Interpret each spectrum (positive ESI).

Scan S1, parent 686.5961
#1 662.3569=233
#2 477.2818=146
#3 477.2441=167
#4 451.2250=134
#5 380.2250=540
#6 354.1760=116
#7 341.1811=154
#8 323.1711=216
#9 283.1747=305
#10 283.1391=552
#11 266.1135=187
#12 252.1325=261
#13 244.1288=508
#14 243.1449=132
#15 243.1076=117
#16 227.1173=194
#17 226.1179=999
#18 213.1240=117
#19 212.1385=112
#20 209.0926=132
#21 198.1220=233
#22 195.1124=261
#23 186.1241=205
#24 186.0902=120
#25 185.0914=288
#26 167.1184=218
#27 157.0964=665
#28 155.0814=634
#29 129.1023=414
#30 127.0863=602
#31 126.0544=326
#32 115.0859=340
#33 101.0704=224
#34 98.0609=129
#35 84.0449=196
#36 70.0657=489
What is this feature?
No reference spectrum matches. No formula scored well. Low-mass fragments fit 167.1184 C9H15N2O+, 129.1023 C6H13N2O+, 84.0449 C4H6NO+, 70.0657 C4H8N+. RT = 2.9 min

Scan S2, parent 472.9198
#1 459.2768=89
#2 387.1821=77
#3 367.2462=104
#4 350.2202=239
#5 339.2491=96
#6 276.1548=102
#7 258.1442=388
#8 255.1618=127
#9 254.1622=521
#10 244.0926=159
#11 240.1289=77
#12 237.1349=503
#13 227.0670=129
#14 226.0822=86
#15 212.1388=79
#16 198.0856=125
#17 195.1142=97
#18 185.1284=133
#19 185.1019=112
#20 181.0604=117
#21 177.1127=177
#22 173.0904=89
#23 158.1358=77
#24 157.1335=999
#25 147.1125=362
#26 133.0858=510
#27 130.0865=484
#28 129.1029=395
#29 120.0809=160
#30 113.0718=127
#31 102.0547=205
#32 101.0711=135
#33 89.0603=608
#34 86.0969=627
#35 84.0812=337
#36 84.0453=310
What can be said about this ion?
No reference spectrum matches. No formula scored well. Low-mass fragments fit 133.0858 C6H13O3+, 130.0865 C6H12NO2+, 129.1029 C6H13N2O+, 120.0809 C8H10N+, 113.0718 C5H9N2O+, 101.0711 C4H9N2O+, 89.0603 C4H9O2+, 86.0969 C5H12N+, 84.0812 C5H10N+. RT = 3.3 min

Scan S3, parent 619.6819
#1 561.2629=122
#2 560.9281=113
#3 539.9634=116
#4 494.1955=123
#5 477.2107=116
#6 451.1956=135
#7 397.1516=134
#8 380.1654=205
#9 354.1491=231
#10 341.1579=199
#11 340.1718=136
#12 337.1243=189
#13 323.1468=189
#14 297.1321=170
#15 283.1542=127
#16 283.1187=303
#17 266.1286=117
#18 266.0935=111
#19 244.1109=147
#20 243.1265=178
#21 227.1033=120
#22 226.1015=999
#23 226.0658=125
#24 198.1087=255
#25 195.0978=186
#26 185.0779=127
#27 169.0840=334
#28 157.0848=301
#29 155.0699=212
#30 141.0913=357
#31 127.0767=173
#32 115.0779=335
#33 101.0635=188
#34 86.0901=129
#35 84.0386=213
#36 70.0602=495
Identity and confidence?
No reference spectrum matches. No formula scored well. Low-mass fragments fit 141.0913 C8H13O2+. RT = 3.0 min

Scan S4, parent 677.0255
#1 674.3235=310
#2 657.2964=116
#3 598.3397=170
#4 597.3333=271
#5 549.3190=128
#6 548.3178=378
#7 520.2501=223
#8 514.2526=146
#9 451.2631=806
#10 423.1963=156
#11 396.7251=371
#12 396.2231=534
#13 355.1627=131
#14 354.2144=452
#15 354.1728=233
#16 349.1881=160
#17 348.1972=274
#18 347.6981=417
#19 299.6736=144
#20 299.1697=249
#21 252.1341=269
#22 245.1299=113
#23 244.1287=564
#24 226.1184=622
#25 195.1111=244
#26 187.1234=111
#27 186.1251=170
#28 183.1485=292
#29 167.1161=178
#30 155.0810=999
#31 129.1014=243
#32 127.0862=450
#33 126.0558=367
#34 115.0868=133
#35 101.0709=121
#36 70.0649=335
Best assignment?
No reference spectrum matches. No formula scored well. Low-mass fragments fit 126.0558 C6H8NO2+, 115.0868 C5H11N2O+, 101.0709 C4H9N2O+, 70.0649 C4H8N+. RT = 3.2 min

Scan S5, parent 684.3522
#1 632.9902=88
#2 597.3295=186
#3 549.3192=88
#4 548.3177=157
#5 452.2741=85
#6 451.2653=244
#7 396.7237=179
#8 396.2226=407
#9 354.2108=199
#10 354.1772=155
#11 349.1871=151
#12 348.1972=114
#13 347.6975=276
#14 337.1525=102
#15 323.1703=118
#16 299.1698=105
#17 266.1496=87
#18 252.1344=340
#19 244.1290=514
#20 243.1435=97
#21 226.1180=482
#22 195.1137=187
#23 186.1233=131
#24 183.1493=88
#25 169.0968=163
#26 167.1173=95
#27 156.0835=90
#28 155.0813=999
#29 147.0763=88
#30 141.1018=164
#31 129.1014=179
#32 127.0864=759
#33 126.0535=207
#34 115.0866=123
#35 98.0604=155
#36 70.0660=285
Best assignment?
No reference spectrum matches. No formula scored well. Low-mass fragments fit 115.0866 C5H11N2O+, 98.0604 C5H8NO+. RT = 3.1 min

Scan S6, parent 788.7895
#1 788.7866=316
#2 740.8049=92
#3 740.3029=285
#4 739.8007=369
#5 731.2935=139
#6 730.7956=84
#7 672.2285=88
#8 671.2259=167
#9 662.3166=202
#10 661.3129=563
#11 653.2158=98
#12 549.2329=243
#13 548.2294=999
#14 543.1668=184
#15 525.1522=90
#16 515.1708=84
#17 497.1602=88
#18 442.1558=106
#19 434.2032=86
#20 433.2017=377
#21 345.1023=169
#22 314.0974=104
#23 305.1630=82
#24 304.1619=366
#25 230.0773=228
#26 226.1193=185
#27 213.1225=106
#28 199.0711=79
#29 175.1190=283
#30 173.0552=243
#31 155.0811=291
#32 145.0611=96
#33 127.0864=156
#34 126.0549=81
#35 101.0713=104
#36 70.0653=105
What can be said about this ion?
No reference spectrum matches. No formula scored well. Low-mass fragments fit 145.0611 C5H9N2O3+, 127.0864 C6H11N2O+, 126.0549 C6H8NO2+, 101.0713 C4H9N2O+, 70.0653 C4H8N+. RT = 3.2 min

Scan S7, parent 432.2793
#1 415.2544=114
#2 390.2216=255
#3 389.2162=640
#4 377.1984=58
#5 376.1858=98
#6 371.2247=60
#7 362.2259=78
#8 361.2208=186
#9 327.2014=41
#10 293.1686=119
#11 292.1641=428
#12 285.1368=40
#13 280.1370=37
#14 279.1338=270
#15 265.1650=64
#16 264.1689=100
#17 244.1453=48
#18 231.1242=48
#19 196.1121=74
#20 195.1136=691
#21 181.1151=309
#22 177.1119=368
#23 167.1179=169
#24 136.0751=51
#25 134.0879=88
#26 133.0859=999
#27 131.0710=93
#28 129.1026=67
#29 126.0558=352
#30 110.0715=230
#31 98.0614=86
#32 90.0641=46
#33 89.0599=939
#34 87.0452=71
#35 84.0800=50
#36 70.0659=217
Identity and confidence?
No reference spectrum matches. No formula scored well. Low-mass fragments fit 133.0859 C6H13O3+, 131.0710 C6H11O3+, 129.1026 C6H13N2O+, 126.0558 C6H8NO2+, 110.0715 C5H8N3+, 89.0599 C4H9O2+. RT = 3.2 min

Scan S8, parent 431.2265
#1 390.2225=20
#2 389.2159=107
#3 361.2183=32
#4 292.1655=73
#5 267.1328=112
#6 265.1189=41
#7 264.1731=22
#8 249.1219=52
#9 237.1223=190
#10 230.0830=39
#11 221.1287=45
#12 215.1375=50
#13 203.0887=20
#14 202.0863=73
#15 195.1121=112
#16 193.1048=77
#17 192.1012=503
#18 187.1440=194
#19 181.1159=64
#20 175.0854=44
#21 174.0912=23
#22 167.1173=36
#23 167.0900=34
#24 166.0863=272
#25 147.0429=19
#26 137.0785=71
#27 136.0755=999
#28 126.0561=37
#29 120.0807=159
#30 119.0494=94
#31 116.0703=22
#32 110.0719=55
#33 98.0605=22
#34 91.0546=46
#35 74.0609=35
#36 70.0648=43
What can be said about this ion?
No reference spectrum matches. No formula scored well. Neutral losses: C2H2O to 389.2159. Low-mass fragments fit 120.0807 C8H10N+, 110.0719 C5H8N3+. RT = 3.3 min

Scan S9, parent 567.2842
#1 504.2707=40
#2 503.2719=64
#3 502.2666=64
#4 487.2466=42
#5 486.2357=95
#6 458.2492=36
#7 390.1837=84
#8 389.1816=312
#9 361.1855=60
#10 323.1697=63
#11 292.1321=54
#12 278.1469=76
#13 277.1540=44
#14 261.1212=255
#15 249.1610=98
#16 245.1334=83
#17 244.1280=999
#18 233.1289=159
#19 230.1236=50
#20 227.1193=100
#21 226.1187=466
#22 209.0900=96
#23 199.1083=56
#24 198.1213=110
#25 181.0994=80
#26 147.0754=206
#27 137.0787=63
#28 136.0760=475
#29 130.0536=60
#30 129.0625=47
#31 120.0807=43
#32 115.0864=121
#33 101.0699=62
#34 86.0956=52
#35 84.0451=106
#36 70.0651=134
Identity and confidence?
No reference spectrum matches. No formula scored well. Low-mass fragments fit 136.0760 C8H10NO+, 84.0451 C4H6NO+, 70.0651 C4H8N+. RT = 3.3 min

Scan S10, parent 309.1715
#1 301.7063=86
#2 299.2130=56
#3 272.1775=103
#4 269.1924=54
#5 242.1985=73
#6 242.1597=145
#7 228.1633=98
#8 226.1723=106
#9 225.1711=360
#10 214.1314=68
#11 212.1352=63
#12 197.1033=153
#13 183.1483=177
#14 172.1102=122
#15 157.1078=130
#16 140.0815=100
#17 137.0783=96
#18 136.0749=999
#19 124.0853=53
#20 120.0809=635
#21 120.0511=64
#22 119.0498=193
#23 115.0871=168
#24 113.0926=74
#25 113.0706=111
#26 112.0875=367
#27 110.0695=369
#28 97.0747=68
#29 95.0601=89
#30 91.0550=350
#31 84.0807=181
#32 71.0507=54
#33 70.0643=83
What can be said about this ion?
Ion C18H21N4O+, likely [M+H]+ of C18H20N4O; structure open. Estimated probability 0.79. RT = 3.1 min.
Peaks:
- m/z 84.0807 C5H10N+
- m/z 91.0550 C7H7+
- m/z 95.0601 C5H7N2+
- m/z 112.0875 C5H10N3+
- m/z 113.0706 C5H9N2O+
- m/z 115.0871 C5H11N2O+
- m/z 119.0498 C8H7O+
- m/z 120.0809 C8H10N+
- m/z 136.0749 C6H8N4+•
- m/z 140.0815 C6H10N3O+

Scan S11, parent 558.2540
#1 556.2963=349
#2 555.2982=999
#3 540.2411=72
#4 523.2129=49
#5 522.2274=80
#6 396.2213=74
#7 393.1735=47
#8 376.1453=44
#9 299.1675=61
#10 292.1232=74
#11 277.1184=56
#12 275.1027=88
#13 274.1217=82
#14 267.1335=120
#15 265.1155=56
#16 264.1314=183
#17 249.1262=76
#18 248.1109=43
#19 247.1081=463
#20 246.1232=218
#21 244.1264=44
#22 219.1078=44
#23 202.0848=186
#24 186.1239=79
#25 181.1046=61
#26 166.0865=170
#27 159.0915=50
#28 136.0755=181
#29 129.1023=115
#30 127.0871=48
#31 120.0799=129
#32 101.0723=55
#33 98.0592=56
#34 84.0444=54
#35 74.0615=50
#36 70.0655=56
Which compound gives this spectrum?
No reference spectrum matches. No formula scored well. Low-mass fragments fit 129.1023 C6H13N2O+, 84.0444 C4H6NO+, 70.0655 C4H8N+. RT = 3.3 min

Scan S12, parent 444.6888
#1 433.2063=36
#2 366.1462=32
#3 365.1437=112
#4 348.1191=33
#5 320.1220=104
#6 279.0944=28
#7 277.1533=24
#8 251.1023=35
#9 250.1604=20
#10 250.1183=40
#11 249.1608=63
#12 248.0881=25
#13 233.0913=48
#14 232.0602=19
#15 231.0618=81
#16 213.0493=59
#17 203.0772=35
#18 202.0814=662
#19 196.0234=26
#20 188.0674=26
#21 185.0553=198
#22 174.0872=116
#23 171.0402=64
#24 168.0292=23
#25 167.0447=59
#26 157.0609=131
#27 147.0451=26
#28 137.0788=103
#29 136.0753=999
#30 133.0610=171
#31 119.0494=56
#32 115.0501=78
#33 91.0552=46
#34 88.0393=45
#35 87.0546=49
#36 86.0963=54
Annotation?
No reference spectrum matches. No formula scored well. Low-mass fragments fit 171.0402 C6H7N2O4+, 157.0609 C6H9N2O3+, 115.0501 C4H7N2O2+, 86.0963 C5H12N+. RT = 3.1 min

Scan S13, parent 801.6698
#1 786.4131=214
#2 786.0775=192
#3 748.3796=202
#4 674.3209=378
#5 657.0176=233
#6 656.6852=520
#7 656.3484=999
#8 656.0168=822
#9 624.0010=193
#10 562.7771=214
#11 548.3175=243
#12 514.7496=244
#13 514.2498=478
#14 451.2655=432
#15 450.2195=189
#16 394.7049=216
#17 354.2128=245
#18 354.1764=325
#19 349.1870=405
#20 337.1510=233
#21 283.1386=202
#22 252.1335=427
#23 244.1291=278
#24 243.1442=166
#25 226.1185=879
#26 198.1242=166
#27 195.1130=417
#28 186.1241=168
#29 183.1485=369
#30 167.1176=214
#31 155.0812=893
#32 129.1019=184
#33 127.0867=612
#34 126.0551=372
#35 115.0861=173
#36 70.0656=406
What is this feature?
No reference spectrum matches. No formula scored well. Low-mass fragments fit 127.0867 C6H11N2O+, 126.0551 C6H8NO2+, 70.0656 C4H8N+. RT = 3.1 min

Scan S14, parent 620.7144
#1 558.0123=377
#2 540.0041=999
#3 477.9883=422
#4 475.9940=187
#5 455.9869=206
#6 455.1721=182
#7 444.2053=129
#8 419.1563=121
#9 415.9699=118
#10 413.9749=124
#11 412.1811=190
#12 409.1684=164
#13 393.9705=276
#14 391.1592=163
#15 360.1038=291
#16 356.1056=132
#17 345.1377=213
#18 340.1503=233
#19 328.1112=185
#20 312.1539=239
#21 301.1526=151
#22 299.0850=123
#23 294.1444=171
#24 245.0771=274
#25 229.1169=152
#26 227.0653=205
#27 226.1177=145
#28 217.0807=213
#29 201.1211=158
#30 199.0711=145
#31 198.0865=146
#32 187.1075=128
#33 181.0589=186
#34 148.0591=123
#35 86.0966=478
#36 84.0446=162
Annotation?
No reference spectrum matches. No formula scored well. Low-mass fragments fit 86.0966 C5H12N+, 84.0446 C4H6NO+. RT = 3.1 min

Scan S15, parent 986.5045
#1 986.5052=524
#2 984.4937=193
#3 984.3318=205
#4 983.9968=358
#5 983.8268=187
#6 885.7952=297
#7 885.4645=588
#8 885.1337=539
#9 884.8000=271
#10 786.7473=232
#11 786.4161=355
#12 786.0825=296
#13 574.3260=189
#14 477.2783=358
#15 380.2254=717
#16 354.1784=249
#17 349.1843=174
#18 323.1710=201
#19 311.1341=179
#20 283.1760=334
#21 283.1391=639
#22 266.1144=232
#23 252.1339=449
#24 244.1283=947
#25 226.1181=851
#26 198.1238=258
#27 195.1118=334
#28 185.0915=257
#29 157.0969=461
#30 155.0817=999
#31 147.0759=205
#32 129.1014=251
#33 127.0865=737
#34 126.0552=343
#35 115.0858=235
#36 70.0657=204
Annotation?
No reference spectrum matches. No formula scored well. Low-mass fragments fit 155.0817 C7H11N2O2+, 127.0865 C6H11N2O+, 126.0552 C6H8NO2+, 70.0657 C4H8N+. RT = 2.9 min

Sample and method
Source: Homo sapiens
Mass spectrometer: maXis
Sample metadata: material: saliva; extract: methanol; time: time point 6
Study: SEED - Saliva Metabolomics
Accession: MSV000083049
